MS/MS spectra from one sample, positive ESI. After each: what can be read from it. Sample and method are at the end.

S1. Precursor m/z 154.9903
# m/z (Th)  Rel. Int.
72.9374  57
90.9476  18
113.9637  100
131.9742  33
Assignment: Reads as inorganic or metal-containing ion. Confidence 0.80. RT 35 s.

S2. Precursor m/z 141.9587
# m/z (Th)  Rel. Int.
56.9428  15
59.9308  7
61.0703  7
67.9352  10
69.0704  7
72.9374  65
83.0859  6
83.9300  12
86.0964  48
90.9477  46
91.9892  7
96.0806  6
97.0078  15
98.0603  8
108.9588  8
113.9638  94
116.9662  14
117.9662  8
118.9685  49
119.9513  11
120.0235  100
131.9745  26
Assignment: Reads as inorganic or metal-containing ion. Confidence 0.80. RT 36 s.

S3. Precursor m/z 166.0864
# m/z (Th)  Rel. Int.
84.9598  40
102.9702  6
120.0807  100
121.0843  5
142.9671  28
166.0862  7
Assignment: Likely Phenylalanine, NC(Cc1ccccc1)C(=O)O (C9H11NO2, [M+H]+). Class: Carboxylic acids and derivatives. Confidence 0.85. RT 39 s.
Ranked candidates for C9H11NO2 [M+H]+: Phenylalanine, NC(Cc1ccccc1)C(=O)O, p=0.85 | not listed, p=0.15
Peaks: 120.0807: C8H10N+ phenylalanine immonium | 166.0862: precursor

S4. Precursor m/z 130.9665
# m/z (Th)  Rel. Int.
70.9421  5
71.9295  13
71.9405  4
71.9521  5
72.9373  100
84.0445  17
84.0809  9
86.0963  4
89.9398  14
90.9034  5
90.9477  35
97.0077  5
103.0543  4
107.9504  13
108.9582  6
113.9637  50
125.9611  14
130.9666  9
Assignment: Reads as inorganic or metal-containing ion. Confidence 0.80. RT 43 s.

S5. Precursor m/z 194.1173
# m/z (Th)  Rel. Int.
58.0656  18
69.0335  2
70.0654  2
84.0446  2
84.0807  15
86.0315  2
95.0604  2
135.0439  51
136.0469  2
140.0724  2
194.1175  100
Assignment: Likely formula C11H15NO2 ([M+H]+, ion C11H16NO2+). Confidence 0.80. RT 14 s.
Ranked candidates for C11H15NO2 [M+H]+: 3,4-Methylenedioxy-N-methylamphetamine (MDMA), CNC(C)Cc1ccc2c(c1)OCO2, p=0.17 | N-methyl-2-(2-methyl-1,3-benzodioxol-2-yl)ethanamine, CNCCC1(C)Oc2ccccc2O1, p=0.04 | not listed, p=0.79
Peaks: 58.0656: C3H8N+ | 70.0654: C4H8N+ | 84.0807: C5H10N+ | 135.0439: C8H7O2+ (loss of C3H9N) | 194.1175: precursor

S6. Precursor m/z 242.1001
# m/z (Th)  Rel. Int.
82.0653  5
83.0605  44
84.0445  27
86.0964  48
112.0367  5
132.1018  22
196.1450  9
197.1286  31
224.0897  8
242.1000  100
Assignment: Tentatively pantothenic acid, CC(C)(CO)C(O)C(=O)NCCC(=O)O (C9H17NO5, [M+Na]+). Confidence 0.70. RT 38 s.
Ranked candidates for C9H17NO5 [M+Na]+: pantothenic acid, CC(C)(CO)C(O)C(=O)NCCC(=O)O, p=0.70 | not listed, p=0.30
Peaks: 82.0653: C5H8N+ | 84.0445: C4H6NO+ | 86.0964: C5H12N+ | 112.0367: C3H7NNaO2+ | 132.1018: C6H14NO2+ | 224.0897: C9H15NNaO4+ (loss of H2O) | 242.1000: precursor

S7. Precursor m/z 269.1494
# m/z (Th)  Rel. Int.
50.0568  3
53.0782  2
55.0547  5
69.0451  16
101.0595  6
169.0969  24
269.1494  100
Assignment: Best ion formula, uncertain: C13H21N2O4+. Confidence 0.69. RT 37 s.
Ranked candidates for C13H21N2O4 [M]+: O=C(O)CCCCn1cc[n+](CCCCC(=O)O)c1 (in silico), p=0.17 | not listed, p=0.83
Peaks: 55.0547: C4H7+ | 69.0451: C3H5N2+ | 101.0595: C5H9O2+ | 169.0969: C8H13N2O2+ | 269.1494: precursor

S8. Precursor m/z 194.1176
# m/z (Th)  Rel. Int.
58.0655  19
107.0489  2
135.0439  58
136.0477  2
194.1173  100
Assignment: Tentatively (4-carboxyphenyl)methyl-trimethylazanium, C[N+](C)(C)Cc1ccc(C(=O)O)cc1 (C11H16NO2, [M]+). Confidence 0.58. RT 44 s.
Ranked candidates for C11H16NO2 [M]+: (4-carboxyphenyl)methyl-trimethylazanium, C[N+](C)(C)Cc1ccc(C(=O)O)cc1, p=0.58 | (3-carboxyphenyl)methyl-trimethylazanium, C[N+](C)(C)Cc1cccc(C(=O)O)c1, p=0.06 | not listed, p=0.36
Peaks: 58.0655: C3H8N+ | 135.0439: C8H7O2+ (loss of C3H9N) | 194.1173: precursor

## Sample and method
Organism: Rattus
Mass spectrometer: Q Exactive
Preparation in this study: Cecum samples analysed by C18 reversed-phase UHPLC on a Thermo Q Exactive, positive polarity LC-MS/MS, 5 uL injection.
Material: cecum
Method: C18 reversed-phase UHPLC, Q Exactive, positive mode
Title: SEED - Rat Cecum
Accession: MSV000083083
